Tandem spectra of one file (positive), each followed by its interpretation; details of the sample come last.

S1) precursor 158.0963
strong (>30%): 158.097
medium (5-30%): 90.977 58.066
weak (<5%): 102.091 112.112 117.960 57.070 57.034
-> Small ions: 58.066 C3H8N+, 57.070 C4H9+. Eluted at 563 s.

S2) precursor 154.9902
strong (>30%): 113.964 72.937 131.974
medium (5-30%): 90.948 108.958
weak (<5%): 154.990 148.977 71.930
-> Reads as inorganic or metal-containing ion. (p = 0.80). Eluted at 540 s.

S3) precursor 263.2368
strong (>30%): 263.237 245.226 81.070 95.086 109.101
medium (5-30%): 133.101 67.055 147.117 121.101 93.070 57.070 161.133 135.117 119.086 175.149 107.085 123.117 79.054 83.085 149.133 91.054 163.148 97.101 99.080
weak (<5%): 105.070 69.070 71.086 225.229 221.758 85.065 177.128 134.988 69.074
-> The ion is C18H31O+. Likely class: Fatty Acyls. (p = 1.00). Eluted at 520 s.
Peaks:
  m/z 263.237 C18H31O+ precursor
  m/z 245.226 C18H29+ (loss of H2O)
  m/z 177.128 C12H17O+ (loss of C6H14)
  m/z 175.149 C13H19+ (loss of C5H12O)
  m/z 163.148 C12H19+
  m/z 161.133 C12H17+
  m/z 149.133 C11H17+
  m/z 147.117 C11H15+
  m/z 135.117 C10H15+
  m/z 133.101 C10H13+
  m/z 123.117 C9H15+
  m/z 121.101 C9H13+
  m/z 119.086 C9H11+
  m/z 109.101 C8H13+
  m/z 107.085 C8H11+
  m/z 105.070 C8H9+
  m/z 99.080 C6H11O+
  m/z 97.101 C7H13+
  m/z 95.086 C7H11+
  m/z 93.070 C7H9+
  m/z 91.054 C7H7+
  m/z 85.065 C5H9O+
  m/z 83.085 C6H11+
  m/z 81.070 C6H9+
  m/z 79.054 C6H7+
  m/z 71.086 C5H11+
  m/z 69.070 C5H9+
  m/z 67.055 C5H7+
  m/z 57.070 C4H9+

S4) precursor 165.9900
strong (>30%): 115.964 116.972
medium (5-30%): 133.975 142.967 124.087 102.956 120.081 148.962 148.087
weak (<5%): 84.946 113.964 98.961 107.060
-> Reads as inorganic or metal-containing ion. (p = 0.80). Eluted at 523 s.

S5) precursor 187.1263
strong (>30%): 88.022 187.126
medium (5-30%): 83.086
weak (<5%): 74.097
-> [M+H]+ of C9H18N2S; best candidate, uncertain: 3-cyclohexyl-1,1-dimethylthiourea, CN(C)C(=S)NC1CCCCC1. (p = 0.62). Eluted at 527 s.
Peaks:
  m/z 187.126 C9H19N2S+ precursor
  m/z 88.022 C3H6NS+ (loss of C6H13N)
  m/z 83.086 C6H11+
  m/z 74.097 C4H12N+
Possible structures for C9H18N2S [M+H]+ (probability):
  3-cyclohexyl-1,1-dimethylthiourea, CN(C)C(=S)NC1CCCCC1 (0.62)
  something else (0.38)

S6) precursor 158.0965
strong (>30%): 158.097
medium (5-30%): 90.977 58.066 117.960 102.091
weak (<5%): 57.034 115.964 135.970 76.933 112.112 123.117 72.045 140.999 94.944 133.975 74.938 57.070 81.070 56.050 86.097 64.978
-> Reads as inorganic or metal-containing ion. This scan alone may not settle the call. (p = 0.78). Eluted at 533 s.

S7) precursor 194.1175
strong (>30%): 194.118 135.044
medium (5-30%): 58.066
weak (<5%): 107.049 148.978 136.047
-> [M]+ of C11H16NO2; best candidate, uncertain: (4-carboxyphenyl)methyl-trimethylazanium, C[N+](C)(C)Cc1ccc(C(=O)O)cc1. (p = 0.58). Eluted at 524 s.
Peaks:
  m/z 194.118 C11H16NO2+ precursor
  m/z 135.044 C8H7O2+ (loss of C3H9N)
  m/z 58.066 C3H8N+
Possible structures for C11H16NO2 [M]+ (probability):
  (4-carboxyphenyl)methyl-trimethylazanium, C[N+](C)(C)Cc1ccc(C(=O)O)cc1 (0.58)
  (3-carboxyphenyl)methyl-trimethylazanium, C[N+](C)(C)Cc1cccc(C(=O)O)c1 (0.06)
  something else (0.36)

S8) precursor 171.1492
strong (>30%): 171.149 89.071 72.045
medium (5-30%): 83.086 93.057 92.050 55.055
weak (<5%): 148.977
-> Likely formula C9H18N2O ([M+H]+, ion C9H19N2O+). (p = 0.90). Eluted at 514 s.
Peaks:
  m/z 171.149 C9H19N2O+ precursor
  m/z 92.050 C6H6N+ (loss of C3H13NO)
  m/z 89.071 C3H9N2O+ (loss of C6H10)
  m/z 83.086 C6H11+ (loss of C3H8N2O)
  m/z 72.045 C3H6NO+ (loss of C6H13N)
  m/z 55.055 C4H7+
Possible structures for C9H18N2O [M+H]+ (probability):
  3-Cyclohexyl-1,1-dimethylurea, CN(C)C(=O)NC1CCCCC1 (0.28)
  something else (0.72)

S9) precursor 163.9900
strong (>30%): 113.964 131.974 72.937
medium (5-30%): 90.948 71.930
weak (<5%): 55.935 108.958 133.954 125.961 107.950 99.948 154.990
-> Reads as inorganic or metal-containing ion. (p = 0.80). Eluted at 532 s.

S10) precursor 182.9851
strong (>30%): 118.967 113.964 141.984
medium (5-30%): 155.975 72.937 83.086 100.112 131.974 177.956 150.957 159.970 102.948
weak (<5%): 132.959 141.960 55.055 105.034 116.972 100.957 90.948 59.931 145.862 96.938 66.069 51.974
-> Reads as inorganic or metal-containing ion. (p = 0.80). Eluted at 538 s.

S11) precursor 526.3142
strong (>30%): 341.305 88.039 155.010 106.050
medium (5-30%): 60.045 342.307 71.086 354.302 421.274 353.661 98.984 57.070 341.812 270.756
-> A weak lead: LPS 18:0, C24H48NO9P, [M+H]+. (p = 0.67). Eluted at 516 s.
Peaks:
  m/z 341.305 C21H41O3+
  m/z 155.010 C3H8O5P+
  m/z 106.050 C3H8NO3+
  m/z 98.984 H4O4P+
  m/z 88.039 C3H6NO2+
  m/z 71.086 C5H11+
  m/z 60.045 C2H6NO+
  m/z 57.070 C4H9+

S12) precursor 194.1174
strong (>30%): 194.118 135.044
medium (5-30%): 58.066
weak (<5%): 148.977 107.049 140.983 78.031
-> [M]+ of C11H16NO2; best candidate, uncertain: (4-carboxyphenyl)methyl-trimethylazanium, C[N+](C)(C)Cc1ccc(C(=O)O)cc1. (p = 0.58). Eluted at 554 s.
Peaks:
  m/z 194.118 C11H16NO2+ precursor
  m/z 135.044 C8H7O2+ (loss of C3H9N)
  m/z 58.066 C3H8N+
Possible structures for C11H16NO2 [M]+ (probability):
  (4-carboxyphenyl)methyl-trimethylazanium, C[N+](C)(C)Cc1ccc(C(=O)O)cc1 (0.58)
  (3-carboxyphenyl)methyl-trimethylazanium, C[N+](C)(C)Cc1cccc(C(=O)O)c1 (0.06)
  something else (0.36)

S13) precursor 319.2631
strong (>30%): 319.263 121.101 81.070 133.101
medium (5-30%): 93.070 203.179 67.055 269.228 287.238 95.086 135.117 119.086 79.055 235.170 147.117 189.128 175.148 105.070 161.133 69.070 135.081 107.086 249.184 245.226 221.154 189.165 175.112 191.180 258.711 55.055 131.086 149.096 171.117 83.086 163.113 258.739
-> A weak lead: FA 20:3;O methyl ester, C21H36O3, [M+H-H2O]+. (p = 0.54). Eluted at 513 s.
Peaks:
  m/z 319.263 C21H35O2+ precursor
  m/z 287.238 C20H31O+ (loss of CH4O)
  m/z 249.184 C16H25O2+ (loss of C5H10)
  m/z 245.226 C18H29+ (loss of C3H6O2)
  m/z 235.170 C15H23O2+ (loss of C6H12)
  m/z 221.154 C14H21O2+ (loss of C7H14)
  m/z 203.179 C15H23+
  m/z 191.180 C14H23+
  m/z 189.128 C13H17O+
  m/z 175.148 C13H19+
  m/z 175.112 C12H15O+
  m/z 171.117 C13H15+
  m/z 161.133 C12H17+
  m/z 149.096 C10H13O+
  m/z 147.117 C11H15+
  m/z 135.117 C10H15+
  m/z 135.081 C9H11O+
  m/z 133.101 C10H13+
  m/z 131.086 C10H11+
  m/z 121.101 C9H13+
  m/z 119.086 C9H11+
  m/z 107.086 C8H11+
  m/z 105.070 C8H9+
  m/z 95.086 C7H11+
  m/z 93.070 C7H9+
  m/z 83.086 C6H11+
  m/z 81.070 C6H9+
  m/z 79.055 C6H7+
  m/z 69.070 C5H9+
  m/z 67.055 C5H7+
  m/z 55.055 C4H7+

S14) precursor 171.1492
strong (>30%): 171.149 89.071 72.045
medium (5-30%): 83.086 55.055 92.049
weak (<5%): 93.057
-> Likely formula C9H18N2O ([M+H]+, ion C9H19N2O+). (p = 0.90). Eluted at 544 s.
Peaks:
  m/z 171.149 C9H19N2O+ precursor
  m/z 92.049 C6H6N+ (loss of C3H13NO)
  m/z 89.071 C3H9N2O+ (loss of C6H10)
  m/z 83.086 C6H11+ (loss of C3H8N2O)
  m/z 72.045 C3H6NO+ (loss of C6H13N)
  m/z 55.055 C4H7+
Possible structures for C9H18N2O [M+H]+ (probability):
  3-Cyclohexyl-1,1-dimethylurea, CN(C)C(=O)NC1CCCCC1 (0.28)
  something else (0.72)

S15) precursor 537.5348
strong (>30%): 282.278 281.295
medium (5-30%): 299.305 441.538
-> The ion is C34H69N2O2+. Eluted at 647 s.

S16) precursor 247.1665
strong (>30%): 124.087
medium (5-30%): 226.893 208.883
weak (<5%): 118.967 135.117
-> The ion is C12H19N6+. This scan alone may not settle the call. (p = 0.96). Eluted at 544 s.
Peaks:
  m/z 124.087 C6H10N3+

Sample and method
Sample origin: Mus musculus
Acquired on: Q Exactive
Preparation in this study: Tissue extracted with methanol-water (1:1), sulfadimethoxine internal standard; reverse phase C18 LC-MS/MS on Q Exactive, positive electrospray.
Run details: method: reverse phase C18, positive ESI, Q Exactive; material: duodenum; extract: methanol-water (1:1)
Project: ABX 3D Mouse Plates 1-16
MassIVE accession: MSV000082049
